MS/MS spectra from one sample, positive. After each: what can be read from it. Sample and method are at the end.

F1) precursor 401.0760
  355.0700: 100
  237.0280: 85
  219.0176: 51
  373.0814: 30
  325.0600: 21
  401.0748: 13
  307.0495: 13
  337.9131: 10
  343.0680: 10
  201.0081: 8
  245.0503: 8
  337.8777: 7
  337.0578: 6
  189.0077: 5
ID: Likely metal adduct ion. Observed at 2.0 min.

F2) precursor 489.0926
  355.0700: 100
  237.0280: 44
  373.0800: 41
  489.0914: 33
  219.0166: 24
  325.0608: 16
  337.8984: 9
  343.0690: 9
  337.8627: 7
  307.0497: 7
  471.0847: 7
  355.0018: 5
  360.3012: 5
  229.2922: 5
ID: Likely siloxane background ion. Observed at 2.0 min.

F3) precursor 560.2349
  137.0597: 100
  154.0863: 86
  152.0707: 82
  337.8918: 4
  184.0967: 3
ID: Likely formula C25H37NO13 ([M+H]+, ion C25H38NO13+). This scan alone may not settle the call. Observed at 2.3 min.
Peaks: m/z 137.0597 C8H9O2+ | m/z 152.0707 C8H10NO2+ | m/z 154.0863 C8H12NO2+

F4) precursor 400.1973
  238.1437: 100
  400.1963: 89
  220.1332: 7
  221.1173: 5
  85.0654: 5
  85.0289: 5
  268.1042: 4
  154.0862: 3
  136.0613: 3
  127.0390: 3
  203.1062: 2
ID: Likely formula C19H29NO8 ([M+H]+, ion C19H30NO8+). Observed at 2.3 min.
Peaks: m/z 85.0289 C4H5O2+ | m/z 85.0654 C5H9O+ | m/z 220.1332 C13H18NO2+ | m/z 221.1173 C13H17O3+ | m/z 238.1437 C13H20NO3+ | m/z 400.1963 C19H30NO8+ (precursor)

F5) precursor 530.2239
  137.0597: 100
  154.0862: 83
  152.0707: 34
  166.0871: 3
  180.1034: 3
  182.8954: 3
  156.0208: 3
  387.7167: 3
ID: Candidate ion formulas, none certain: C24H36NO12+ 0.79. The first would be C24H32O12 as [M+NH4]+. Assuming C24H36NO12+: assigned ions: 154.0862 C8H12NO2+, 152.0707 C8H10NO2+, 137.0597 C8H9O2+. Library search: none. Observed at 2.3 min.

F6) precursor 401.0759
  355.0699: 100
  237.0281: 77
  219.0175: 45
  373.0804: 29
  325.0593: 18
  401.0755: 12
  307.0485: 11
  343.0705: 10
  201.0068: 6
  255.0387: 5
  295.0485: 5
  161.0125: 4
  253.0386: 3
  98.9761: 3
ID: Likely metal adduct ion. Observed at 2.7 min.

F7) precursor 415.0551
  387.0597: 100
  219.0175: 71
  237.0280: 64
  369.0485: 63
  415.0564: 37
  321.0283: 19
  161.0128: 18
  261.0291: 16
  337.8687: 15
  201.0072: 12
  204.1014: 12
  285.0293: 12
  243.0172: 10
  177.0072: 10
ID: Likely metal adduct ion. Observed at 2.8 min.

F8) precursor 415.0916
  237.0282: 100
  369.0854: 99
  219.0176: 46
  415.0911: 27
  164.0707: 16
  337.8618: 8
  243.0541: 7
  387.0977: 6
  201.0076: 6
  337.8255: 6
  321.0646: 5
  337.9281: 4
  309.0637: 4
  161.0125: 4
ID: Mass differences fit CH2O2 to 369.0854. Candidate ion formulas, none certain: C15H19N4O8S+ 0.65. The first would be C15H18N4O8S as [M+H]+. Assuming C15H19N4O8S+: assigned ions: 387.0977 C14H19N4O7S+, 369.0854 C14H17N4O6S+, 237.0282 C5H9N4O5S+, 164.0707 C9H10NO2+. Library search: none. Observed at 3.1 min.

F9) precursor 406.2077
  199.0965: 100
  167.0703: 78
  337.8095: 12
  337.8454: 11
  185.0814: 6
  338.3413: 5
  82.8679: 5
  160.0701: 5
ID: Ion formula probably C18H32NO9+. Observed at 3.2 min.
Peaks: m/z 167.0703 C9H11O3+ | m/z 185.0814 C9H13O4+ | m/z 199.0965 C10H15O4+

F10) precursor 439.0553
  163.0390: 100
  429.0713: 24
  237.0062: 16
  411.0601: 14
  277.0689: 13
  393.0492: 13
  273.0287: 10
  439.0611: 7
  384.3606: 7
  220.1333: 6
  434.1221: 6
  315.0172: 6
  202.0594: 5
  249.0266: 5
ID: Probably not a sample metabolite as such: calcium adduct ion, CaC17H19O11+. Observed at 3.2 min.

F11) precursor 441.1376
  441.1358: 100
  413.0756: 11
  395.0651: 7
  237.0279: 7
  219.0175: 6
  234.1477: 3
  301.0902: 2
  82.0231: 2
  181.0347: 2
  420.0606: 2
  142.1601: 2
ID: Ion formula C18H26NaO11+; adduct and structure open. Another ion of the same compound would help confirm this. Observed at 3.5 min.

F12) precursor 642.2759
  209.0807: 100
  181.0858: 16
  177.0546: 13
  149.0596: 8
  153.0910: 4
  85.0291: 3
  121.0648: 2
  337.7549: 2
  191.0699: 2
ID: Likely formula C30H40O14 ([M+NH4]+, ion C30H44NO14+). Observed at 3.6 min.
Peaks: m/z 149.0596 C9H9O2+ | m/z 153.0910 C9H13O2+ | m/z 177.0546 C10H9O3+ | m/z 181.0858 C10H13O3+ | m/z 209.0807 C11H13O4+

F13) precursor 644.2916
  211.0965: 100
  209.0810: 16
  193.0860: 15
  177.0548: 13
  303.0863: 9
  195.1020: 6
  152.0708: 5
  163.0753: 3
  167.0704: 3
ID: Ion formula probably C30H46NO14+. Observed at 3.6 min.
Peaks: m/z 152.0708 C8H10NO2+ | m/z 177.0548 C10H9O3+ | m/z 193.0860 C11H13O3+ | m/z 195.1020 C11H15O3+ | m/z 209.0810 C11H13O4+ | m/z 211.0965 C11H15O4+ | m/z 303.0863 C16H15O6+

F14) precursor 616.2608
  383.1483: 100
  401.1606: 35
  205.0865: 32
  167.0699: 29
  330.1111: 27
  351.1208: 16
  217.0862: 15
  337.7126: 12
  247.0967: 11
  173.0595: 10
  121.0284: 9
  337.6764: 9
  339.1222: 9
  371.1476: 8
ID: Ion formula C28H42NO14+; adduct and structure open. Some main peaks are unassigned, so the spectrum may be mixed. Observed at 3.7 min.

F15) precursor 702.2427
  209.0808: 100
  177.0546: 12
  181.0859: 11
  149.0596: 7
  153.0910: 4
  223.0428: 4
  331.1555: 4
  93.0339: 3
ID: Candidate ion formulas, none certain: C25H45NNaO20+ 0.78; C34H40NO15+ 0.09. The first would be C25H45NO20 as [M+Na]+. Assuming C25H45NNaO20+: assigned ions: 223.0428 C5H12NaO8+, 209.0808 C11H13O4+, 181.0859 C10H13O3+, 177.0546 C10H9O3+, 153.0910 C9H13O2+, 149.0596 C9H9O2+. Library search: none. Observed at 3.7 min.

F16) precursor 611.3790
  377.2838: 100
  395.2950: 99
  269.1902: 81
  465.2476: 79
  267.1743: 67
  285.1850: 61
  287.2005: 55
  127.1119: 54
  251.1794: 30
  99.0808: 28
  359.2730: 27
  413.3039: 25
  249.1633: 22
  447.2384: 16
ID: Likely formula C33H54O10 ([M+H]+, ion C33H55O10+). Observed at 4.0 min.
Peaks: m/z 99.0808 C6H11O+ | m/z 127.1119 C8H15O+ | m/z 249.1633 C19H21+ | m/z 251.1794 C19H23+ | m/z 267.1743 C19H23O+ | m/z 269.1902 C19H25O+ | m/z 285.1850 C19H25O2+ | m/z 287.2005 C19H27O2+ | m/z 413.3039 C27H41O3+ | m/z 465.2476 C25H37O8+

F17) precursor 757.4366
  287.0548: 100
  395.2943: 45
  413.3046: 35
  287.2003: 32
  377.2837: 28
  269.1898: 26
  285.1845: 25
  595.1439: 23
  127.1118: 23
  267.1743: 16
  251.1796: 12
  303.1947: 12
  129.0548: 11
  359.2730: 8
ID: Ion formula probably C39H65O14+. Observed at 4.0 min.
Peaks: m/z 127.1118 C8H15O+ | m/z 129.0548 C6H9O3+ | m/z 251.1796 C19H23+ | m/z 267.1743 C19H23O+ | m/z 269.1898 C19H25O+ | m/z 285.1845 C19H25O2+ | m/z 287.0548 C15H11O6+ | m/z 287.2003 C19H27O2+ | m/z 303.1947 C19H27O3+ | m/z 359.2730 C27H35+ | m/z 377.2837 C27H37O+ | m/z 395.2943 C27H39O2+ | m/z 413.3046 C27H41O3+
Candidates for C39H64O14 [M+H]+, with the chance of each: CC(C)CC(=O)CC(C)C1C(OC2OC(CO)C(O)C(O)C2O)CC2C3C(=O)CC4CC(O)CC(OC5OC(C)C(O)C(O)C5O)C4(C)C3CCC21C 12% | something else 88%

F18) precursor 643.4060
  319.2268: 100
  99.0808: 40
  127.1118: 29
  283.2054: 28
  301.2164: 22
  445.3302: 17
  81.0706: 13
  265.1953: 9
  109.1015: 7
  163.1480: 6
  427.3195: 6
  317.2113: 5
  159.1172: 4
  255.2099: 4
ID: Candidate ion formulas, none certain: C34H59O11+ 0.71. The first would be C34H58O11 as [M+H]+. Assuming C34H59O11+: fragments: 445.3302 C28H45O4+, 319.2268 C20H31O3+, 317.2113 C20H29O3+, 301.2164 C20H29O2+, 283.2054 C20H27O+, 265.1953 C20H25+, 163.1480 C12H19+, 127.1118 C8H15O+, 109.1015 C8H13+, 99.0808 C6H11O+, 81.0706 C6H9+. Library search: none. Observed at 4.1 min.

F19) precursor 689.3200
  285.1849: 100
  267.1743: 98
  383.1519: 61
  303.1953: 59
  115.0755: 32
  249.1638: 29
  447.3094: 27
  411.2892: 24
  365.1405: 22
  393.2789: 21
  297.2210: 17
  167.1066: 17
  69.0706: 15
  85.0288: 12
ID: Likely formula C33H52O13S ([M+H]+, ion C33H53O13S+). Observed at 4.2 min.
Peaks: m/z 69.0706 C5H9+ | m/z 85.0288 C4H5O2+ | m/z 115.0755 C6H11O2+ | m/z 167.1066 C10H15O2+ | m/z 249.1638 C19H21+ | m/z 267.1743 C19H23O+ | m/z 285.1849 C19H25O2+ | m/z 297.2210 C21H29O+ | m/z 303.1953 C19H27O3+ | m/z 383.1519 C19H27O6S+ | m/z 393.2789 C27H37O2+ | m/z 411.2892 C27H39O3+

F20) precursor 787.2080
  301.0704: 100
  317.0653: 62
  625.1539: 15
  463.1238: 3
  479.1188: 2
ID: Likely formula C37H39O19 ([M]+, ion C37H39O19+). Observed at 4.2 min.
Peaks: m/z 301.0704 C16H13O6+ | m/z 317.0653 C16H13O7+ | m/z 625.1539 C31H29O14+
Candidates for C37H39O19 [M]+, with the chance of each: Petunidin 3-(6''-p-coumarylglucoside)-5-glucoside, COc1cc(-c2[o+]c3cc(O)cc(OC4OC(CO)C(O)C(O)C4O)c3cc2OC2OC(COC(=O)C=Cc3ccc(O)cc3)C(O)C(O)C2O)cc(O)c1O 16% | COc1cc(-c2[o+]c3cc(O)cc(OC4OC(CO)C(O)C(O)C4O)c3cc2OC2OC(COC(=O)C=Cc3ccc(O)c(O)c3)C(O)C(O)C2O)ccc1O (in silico) 7% | something else 77%

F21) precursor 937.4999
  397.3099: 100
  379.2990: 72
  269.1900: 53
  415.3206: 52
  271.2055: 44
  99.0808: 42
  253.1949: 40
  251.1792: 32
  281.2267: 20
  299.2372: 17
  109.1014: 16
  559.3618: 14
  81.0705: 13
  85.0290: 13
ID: [M+H]+ of C45H76O20; a weak lead is Macrostemonoside J, CC(CCC1(O)OC2CC3C4CCC5CC(OC6OC(CO)C(O)C(O)C6OC6OC(CO)C(O)C(O)C6O)C(O)CC5(C)C4CCC3(C)C2C1C)COC1OC(CO)C(O)C(O)C1O or something close to it. Observed at 4.2 min.
Peaks: m/z 81.0705 C6H9+ | m/z 85.0290 C4H5O2+ | m/z 99.0808 C6H11O+ | m/z 109.1014 C8H13+ | m/z 251.1792 C19H23+ | m/z 253.1949 C19H25+ | m/z 269.1900 C19H25O+ | m/z 271.2055 C19H27O+ | m/z 281.2267 C21H29+ | m/z 299.2372 C21H31O+ | m/z 379.2990 C27H39O+ | m/z 397.3099 C27H41O2+ | m/z 415.3206 C27H43O3+ | m/z 559.3618 C33H51O7+
Candidates for C45H76O20 [M+H]+, with the chance of each: Macrostemonoside J, CC(CCC1(O)OC2CC3C4CCC5CC(OC6OC(CO)C(O)C(O)C6OC6OC(CO)C(O)C(O)C6O)C(O)CC5(C)C4CCC3(C)C2C1C)COC1OC(CO)C(O)C(O)C1O 10% | CC(CCC1(O)OC2CC3C4CCC5CC(OC6OC(C(O)CO)C(O)C6OC6OC(CO)C(O)C(O)C6O)C(O)CC5(C)C4CCC3(C)C2C1C)COC1OC(C(O)CO)C(O)C1O 7% | CC(CCC1(O)OC2CC3C4CCC5CC(OC6OC(CO)C(O)C(O)C6OC6OC(CO)C(O)C(O)C6O)CCC5(C)C4CC(O)C3(C)C2C1C)COC1OC(CO)C(O)C(O)C1O 3% | something else 80%

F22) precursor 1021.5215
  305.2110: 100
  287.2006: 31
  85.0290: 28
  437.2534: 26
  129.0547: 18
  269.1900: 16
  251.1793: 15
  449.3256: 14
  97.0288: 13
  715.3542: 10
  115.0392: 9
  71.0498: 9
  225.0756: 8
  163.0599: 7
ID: Ion formula probably C49H81O22+. Observed at 4.3 min.
Peaks: m/z 71.0498 C4H7O+ | m/z 85.0290 C4H5O2+ | m/z 97.0288 C5H5O2+ | m/z 115.0392 C5H7O3+ | m/z 129.0547 C6H9O3+ | m/z 163.0599 C6H11O5+ | m/z 225.0756 C11H13O5+ | m/z 251.1793 C19H23+ | m/z 269.1900 C19H25O+ | m/z 287.2006 C19H27O2+ | m/z 305.2110 C19H29O3+ | m/z 437.2534 C24H37O7+ | m/z 449.3256 C27H45O5+ | m/z 715.3542 C35H55O15+

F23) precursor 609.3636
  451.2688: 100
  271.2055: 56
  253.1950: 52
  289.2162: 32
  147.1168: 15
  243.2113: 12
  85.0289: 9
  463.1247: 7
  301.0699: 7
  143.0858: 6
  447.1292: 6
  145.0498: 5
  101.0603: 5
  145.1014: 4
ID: Likely formula C33H52O10 ([M+H]+, ion C33H53O10+). Observed at 4.3 min.
Peaks: m/z 85.0289 C4H5O2+ | m/z 101.0603 C5H9O2+ | m/z 143.0858 C11H11+ | m/z 145.0498 C6H9O4+ | m/z 145.1014 C11H13+ | m/z 147.1168 C11H15+ | m/z 243.2113 C18H27+ | m/z 253.1950 C19H25+ | m/z 271.2055 C19H27O+ | m/z 289.2162 C19H29O2+ | m/z 301.0699 C16H13O6+ | m/z 451.2688 C25H39O7+

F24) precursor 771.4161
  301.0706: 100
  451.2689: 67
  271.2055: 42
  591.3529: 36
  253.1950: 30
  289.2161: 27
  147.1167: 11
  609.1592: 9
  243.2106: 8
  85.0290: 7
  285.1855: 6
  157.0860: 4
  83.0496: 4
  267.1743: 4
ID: Likely formula C39H62O15 ([M+H]+, ion C39H63O15+). Observed at 4.4 min.
Peaks: m/z 85.0290 C4H5O2+ | m/z 147.1167 C11H15+ | m/z 157.0860 C8H13O3+ | m/z 243.2106 C18H27+ | m/z 253.1950 C19H25+ | m/z 271.2055 C19H27O+ | m/z 285.1855 C19H25O2+ | m/z 289.2161 C19H29O2+ | m/z 301.0706 C16H13O6+ | m/z 451.2689 C25H39O7+ | m/z 591.3529 C33H51O9+

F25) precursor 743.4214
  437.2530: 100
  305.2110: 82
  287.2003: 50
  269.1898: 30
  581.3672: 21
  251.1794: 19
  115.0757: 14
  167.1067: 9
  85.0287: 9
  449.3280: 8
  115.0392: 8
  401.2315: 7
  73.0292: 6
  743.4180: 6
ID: Ion formula probably C38H63O14+. Observed at 4.4 min.
Peaks: m/z 73.0292 C3H5O2+ | m/z 85.0287 C4H5O2+ | m/z 115.0392 C5H7O3+ | m/z 115.0757 C6H11O2+ | m/z 167.1067 C10H15O2+ | m/z 251.1794 C19H23+ | m/z 269.1898 C19H25O+ | m/z 287.2003 C19H27O2+ | m/z 305.2110 C19H29O3+ | m/z 401.2315 C24H33O5+ | m/z 437.2530 C24H37O7+ | m/z 449.3280 C27H45O5+ | m/z 581.3672 C32H53O9+ | m/z 743.4180 C38H63O14+ (precursor)

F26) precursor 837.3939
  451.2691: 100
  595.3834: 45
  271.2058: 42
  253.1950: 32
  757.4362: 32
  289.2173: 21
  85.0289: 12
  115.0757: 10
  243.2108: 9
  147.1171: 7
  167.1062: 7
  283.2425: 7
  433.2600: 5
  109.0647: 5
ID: Ion formula probably C39H65O17S+. Observed at 4.4 min.
Peaks: m/z 85.0289 C4H5O2+ | m/z 109.0647 C7H9O+ | m/z 115.0757 C6H11O2+ | m/z 147.1171 C11H15+ | m/z 167.1062 C10H15O2+ | m/z 243.2108 C18H27+ | m/z 253.1950 C19H25+ | m/z 271.2058 C19H27O+ | m/z 283.2425 C21H31+ | m/z 289.2173 C19H29O2+ | m/z 757.4362 C39H65O14+ loss of SO3

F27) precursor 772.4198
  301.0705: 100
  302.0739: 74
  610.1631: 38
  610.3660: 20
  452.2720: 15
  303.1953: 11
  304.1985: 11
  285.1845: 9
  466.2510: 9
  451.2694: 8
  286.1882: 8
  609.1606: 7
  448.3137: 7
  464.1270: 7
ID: Ion formula probably C39H63O15+. The selected precursor is its M+1 isotope peak. Observed at 4.4 min.

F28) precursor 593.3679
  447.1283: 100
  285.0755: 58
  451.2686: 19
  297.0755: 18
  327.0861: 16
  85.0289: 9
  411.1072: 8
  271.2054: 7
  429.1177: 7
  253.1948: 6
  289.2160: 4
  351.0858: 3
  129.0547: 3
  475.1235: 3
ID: Ion formula probably C33H53O9+. Observed at 4.4 min.

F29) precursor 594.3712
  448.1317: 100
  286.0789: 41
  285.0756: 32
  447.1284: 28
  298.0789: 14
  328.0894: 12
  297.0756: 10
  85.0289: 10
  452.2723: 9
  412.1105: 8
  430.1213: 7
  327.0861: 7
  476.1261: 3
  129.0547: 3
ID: Ion formula C33H53O9+; adduct and structure open. The selected precursor is its M+1 isotope peak. Observed at 4.4 min.

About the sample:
Species: Cordyline fruticosa
Acquired on: Orbitrap Fusion
Study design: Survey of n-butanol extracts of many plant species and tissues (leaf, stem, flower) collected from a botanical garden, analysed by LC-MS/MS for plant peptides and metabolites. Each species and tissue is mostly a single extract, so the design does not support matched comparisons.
Material: leaf
Setting: botanical garden, adult live plants
Title: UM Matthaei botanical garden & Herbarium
